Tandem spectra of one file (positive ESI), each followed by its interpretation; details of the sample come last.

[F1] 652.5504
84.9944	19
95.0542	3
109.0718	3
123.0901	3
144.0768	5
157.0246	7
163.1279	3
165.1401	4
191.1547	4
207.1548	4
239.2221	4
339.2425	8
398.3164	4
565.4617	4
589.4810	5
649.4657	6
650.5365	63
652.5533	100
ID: By mass alone: 144.0768 C5H10N3O2+. Formula: undetermined. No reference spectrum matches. RT 11.2 min.

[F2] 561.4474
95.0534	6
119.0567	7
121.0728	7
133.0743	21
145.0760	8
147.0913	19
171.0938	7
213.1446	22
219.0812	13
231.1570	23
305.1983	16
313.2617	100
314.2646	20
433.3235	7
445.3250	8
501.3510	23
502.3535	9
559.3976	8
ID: Formula: undetermined. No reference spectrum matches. RT 9.2 min.

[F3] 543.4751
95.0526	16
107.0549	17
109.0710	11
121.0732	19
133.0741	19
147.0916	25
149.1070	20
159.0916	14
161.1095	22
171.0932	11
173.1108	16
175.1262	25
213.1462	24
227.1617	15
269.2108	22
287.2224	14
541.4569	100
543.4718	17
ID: By mass alone: 149.1070 C9H13N2+. Candidate ion formulas, none certain: C31H63N2O5+ (45% of fragment height). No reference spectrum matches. RT 11.3 min.

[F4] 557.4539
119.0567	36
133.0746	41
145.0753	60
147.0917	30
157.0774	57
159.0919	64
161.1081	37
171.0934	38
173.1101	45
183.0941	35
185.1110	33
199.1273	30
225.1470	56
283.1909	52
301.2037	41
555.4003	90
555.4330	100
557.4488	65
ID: Formula: undetermined. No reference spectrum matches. RT 9.8 min.

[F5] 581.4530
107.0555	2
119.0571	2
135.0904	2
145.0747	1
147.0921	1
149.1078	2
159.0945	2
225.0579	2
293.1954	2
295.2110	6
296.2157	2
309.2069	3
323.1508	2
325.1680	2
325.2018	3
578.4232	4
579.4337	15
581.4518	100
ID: By mass alone: 149.1078 C9H13N2+. Formula: undetermined. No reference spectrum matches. RT 9.4 min.

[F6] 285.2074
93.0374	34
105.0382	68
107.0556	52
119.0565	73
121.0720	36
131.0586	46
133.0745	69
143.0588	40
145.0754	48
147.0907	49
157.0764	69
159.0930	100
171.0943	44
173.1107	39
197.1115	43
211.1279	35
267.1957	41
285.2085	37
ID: Losses from the precursor: H2O to 267.1957. Formula: undetermined. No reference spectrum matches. RT 10.1 min.

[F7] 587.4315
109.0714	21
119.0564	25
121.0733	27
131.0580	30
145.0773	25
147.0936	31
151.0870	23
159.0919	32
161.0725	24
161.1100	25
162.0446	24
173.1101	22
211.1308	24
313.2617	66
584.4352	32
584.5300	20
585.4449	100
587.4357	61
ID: By mass alone: 151.0870 C8H11N2O+. Formula: undetermined. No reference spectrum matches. RT 9.7 min.

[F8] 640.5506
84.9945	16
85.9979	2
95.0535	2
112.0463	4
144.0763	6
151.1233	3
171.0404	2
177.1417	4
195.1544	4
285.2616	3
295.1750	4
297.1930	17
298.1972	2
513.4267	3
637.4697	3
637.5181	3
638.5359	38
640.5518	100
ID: By mass alone: 171.0404 C6H7N2O4+, 151.1233 C9H15N2+, 144.0763 C5H10N3O2+. Formula: undetermined. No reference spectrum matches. RT 10.7 min.

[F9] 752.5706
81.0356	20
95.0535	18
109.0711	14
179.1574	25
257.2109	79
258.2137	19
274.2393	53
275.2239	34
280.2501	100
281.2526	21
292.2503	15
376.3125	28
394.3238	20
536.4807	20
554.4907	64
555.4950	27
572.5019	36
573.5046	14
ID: Formula: undetermined. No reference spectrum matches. RT 9.3 min.

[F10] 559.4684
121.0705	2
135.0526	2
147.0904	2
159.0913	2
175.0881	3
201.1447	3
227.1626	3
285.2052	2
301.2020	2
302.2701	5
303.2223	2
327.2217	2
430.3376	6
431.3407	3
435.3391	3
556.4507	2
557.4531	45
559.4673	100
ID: Candidate ion formulas, none certain: C31H63N2O6+ (34% of fragment height). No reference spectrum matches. RT 10.6 min.

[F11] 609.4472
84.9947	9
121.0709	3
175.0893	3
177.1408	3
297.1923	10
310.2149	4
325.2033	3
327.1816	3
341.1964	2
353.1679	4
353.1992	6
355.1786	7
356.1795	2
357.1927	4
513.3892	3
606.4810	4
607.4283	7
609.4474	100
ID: Formula: undetermined. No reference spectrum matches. RT 9.6 min.

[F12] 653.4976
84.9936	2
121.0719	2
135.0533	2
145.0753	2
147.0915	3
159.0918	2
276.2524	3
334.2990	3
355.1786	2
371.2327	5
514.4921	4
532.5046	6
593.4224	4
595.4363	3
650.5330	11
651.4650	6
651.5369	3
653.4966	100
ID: Formula: undetermined. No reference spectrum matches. RT 9.6 min.

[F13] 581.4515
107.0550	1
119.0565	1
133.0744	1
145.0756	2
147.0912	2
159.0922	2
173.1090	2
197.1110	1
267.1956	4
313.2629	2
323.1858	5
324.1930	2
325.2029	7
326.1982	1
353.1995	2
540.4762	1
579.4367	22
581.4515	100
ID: Formula: undetermined. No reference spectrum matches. RT 9.8 min.

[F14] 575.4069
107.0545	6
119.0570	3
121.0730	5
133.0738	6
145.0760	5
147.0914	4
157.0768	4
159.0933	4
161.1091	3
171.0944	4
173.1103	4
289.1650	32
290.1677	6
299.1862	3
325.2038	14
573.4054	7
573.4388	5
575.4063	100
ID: Formula: undetermined. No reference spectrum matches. RT 9.2 min.

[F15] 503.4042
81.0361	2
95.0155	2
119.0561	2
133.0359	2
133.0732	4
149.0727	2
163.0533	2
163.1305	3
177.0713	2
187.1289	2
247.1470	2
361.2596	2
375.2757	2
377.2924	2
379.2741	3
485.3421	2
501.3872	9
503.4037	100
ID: Formula: undetermined. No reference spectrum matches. RT 9.5 min.

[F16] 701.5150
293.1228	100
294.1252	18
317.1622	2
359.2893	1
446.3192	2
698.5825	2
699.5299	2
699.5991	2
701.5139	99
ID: Candidate ion formulas, none certain: C38H73N2O7S+ (75% of fragment height). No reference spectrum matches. RT 12.1 min.

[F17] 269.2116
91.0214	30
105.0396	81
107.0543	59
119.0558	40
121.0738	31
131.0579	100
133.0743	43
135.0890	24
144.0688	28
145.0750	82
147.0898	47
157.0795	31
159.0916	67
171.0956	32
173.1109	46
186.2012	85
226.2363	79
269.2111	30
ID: Formula: undetermined. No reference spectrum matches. RT 11.3 min.

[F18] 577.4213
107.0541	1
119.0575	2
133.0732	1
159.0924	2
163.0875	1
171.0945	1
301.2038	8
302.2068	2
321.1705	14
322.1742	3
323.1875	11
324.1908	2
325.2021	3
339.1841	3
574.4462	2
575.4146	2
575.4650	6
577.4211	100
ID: Formula: undetermined. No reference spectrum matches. RT 10.3 min.

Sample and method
Source: Lobophytum sp.
Acquired on: maXis
Material: soft coral extract
Dataset: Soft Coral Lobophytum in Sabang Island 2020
